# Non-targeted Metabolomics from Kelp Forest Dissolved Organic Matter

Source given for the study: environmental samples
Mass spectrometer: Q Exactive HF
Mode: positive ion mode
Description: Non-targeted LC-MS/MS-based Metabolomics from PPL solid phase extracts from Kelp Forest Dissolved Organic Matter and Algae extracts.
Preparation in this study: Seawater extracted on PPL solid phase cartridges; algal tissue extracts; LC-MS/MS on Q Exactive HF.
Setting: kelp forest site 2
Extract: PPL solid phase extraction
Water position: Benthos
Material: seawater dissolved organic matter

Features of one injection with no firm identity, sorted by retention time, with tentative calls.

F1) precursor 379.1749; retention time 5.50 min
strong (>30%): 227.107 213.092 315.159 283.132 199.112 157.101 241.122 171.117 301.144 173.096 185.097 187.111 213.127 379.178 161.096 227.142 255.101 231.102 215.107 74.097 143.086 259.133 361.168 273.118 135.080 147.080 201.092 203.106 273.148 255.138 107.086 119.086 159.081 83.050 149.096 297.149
Ion C20H27O7+, likely [M+H]+ of C20H26O7; structure open.

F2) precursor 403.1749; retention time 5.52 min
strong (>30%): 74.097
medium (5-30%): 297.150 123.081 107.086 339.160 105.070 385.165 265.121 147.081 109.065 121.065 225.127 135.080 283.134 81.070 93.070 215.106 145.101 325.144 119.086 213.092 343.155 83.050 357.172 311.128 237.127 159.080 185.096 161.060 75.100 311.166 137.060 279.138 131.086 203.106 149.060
Ion C22H27O7+, likely [M+H]+ of C22H26O7; structure open.

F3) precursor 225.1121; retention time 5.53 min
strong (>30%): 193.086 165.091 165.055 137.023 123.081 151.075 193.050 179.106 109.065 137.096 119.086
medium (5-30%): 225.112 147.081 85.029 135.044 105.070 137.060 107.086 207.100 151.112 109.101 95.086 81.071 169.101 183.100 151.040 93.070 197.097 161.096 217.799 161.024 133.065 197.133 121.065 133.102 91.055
Ion C12H17O4+, likely [M+H]+ of C12H16O4; structure open.

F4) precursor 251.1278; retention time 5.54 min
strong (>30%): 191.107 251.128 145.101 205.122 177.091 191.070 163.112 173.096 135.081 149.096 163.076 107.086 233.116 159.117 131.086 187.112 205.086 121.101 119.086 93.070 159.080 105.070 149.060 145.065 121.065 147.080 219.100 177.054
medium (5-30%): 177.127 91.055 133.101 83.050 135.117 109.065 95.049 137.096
Ion C14H19O4+, likely [M+H]+ of C14H18O4; structure open.

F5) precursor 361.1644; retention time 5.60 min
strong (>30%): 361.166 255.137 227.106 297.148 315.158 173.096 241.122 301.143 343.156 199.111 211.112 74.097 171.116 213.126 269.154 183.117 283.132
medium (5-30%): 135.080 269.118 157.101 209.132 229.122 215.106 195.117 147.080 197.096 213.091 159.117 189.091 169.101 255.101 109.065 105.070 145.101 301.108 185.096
Ion C20H25O6+, likely [M+H]+ of C20H24O6; structure open.

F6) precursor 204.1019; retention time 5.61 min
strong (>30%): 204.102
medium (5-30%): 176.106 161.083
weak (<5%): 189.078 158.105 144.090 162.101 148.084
Tentative composition C12H14NO2+. This spectrum alone may not be enough to confirm it.

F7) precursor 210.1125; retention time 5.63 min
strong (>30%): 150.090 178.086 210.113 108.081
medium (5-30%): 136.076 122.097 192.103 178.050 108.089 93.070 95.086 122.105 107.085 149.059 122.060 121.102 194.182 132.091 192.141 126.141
Ion formula C11H16NO3+; adduct and structure open.

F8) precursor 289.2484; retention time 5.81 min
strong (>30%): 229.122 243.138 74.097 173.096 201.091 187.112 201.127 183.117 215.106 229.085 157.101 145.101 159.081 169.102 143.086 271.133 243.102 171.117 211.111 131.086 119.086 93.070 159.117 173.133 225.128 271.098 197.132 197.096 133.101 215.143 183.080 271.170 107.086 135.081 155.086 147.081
Tentative composition C15H33N2O3+. This spectrum alone may not be enough to confirm it. Much of the strong signal is not assigned to this ion.

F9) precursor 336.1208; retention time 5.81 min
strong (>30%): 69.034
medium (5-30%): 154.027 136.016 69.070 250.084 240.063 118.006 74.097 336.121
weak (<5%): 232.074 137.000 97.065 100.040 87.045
Ranked ion formulas (unconfirmed): C13H23NO7P+ (score 0.53, explains 90%); C18H19NNaO4+ (score 0.24, explains 80%). The first would be C13H22NO7P as [M+H]+. Fragments with one fitting formula: 74.097 C4H12N+, 69.070 C5H9+, 69.034 C4H5O+.

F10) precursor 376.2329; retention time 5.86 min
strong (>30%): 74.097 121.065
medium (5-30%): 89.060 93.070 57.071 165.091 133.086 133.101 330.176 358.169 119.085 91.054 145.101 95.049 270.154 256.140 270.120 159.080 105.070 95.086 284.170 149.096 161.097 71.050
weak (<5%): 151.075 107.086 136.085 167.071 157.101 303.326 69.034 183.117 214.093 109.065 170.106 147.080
Tentative composition C18H34NO7+.

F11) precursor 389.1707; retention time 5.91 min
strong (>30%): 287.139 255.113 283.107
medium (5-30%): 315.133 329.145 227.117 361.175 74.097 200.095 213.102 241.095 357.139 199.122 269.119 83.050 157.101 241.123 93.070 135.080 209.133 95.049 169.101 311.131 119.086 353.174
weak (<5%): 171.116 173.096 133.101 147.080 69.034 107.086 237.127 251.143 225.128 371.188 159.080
Ion C20H25N2O6+, likely [M+H]+ of C20H24N2O6; structure open.

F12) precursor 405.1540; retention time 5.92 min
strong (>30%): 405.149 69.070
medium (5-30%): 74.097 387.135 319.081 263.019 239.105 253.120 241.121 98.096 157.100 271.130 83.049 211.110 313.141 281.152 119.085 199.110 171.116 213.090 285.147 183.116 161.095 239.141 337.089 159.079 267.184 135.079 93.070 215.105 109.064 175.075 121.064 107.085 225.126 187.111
Fragments with one fitting formula: 98.096 C6H12N+, 93.070 C7H9+, 83.049 C5H7O+, 74.097 C4H12N+, 69.070 C5H9+.

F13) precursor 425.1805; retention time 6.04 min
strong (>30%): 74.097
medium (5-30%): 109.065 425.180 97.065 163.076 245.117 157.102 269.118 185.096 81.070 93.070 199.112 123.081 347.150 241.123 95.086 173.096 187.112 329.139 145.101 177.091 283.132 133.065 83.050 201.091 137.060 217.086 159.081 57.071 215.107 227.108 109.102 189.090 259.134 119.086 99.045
Tentative composition C21H29O9+.
Chance of each structure for C21H28O9 [M+H]+: neosolaniol, CC(=O)OCC12CC(OC(C)=O)C(C)=CC1OC1C(O)C(OC(C)=O)C2(C)C12CO2 21% | not listed 79%

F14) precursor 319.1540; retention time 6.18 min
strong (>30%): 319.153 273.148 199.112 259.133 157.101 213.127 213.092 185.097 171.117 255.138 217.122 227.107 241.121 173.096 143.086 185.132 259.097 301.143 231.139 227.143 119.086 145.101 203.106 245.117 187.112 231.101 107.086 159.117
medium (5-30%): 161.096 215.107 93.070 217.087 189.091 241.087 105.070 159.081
Ion C18H23O5+, likely [M+H]+ of C18H22O5; structure open.

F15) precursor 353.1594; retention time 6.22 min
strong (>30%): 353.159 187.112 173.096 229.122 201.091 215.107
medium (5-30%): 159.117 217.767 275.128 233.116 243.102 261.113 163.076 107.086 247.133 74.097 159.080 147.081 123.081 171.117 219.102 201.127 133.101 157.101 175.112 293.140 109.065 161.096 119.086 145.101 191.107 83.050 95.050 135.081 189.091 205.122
Ion C18H25O7+, likely [M+H]+ of C18H24O7; structure open.

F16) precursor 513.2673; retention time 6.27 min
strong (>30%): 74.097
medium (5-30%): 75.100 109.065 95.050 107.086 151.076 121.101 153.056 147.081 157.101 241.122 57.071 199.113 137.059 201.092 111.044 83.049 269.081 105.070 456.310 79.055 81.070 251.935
Fragments with one fitting formula: 151.076 C9H11O2+, 109.065 C7H9O+, 107.086 C8H11+, 95.050 C6H7O+, 74.097 C4H12N+.
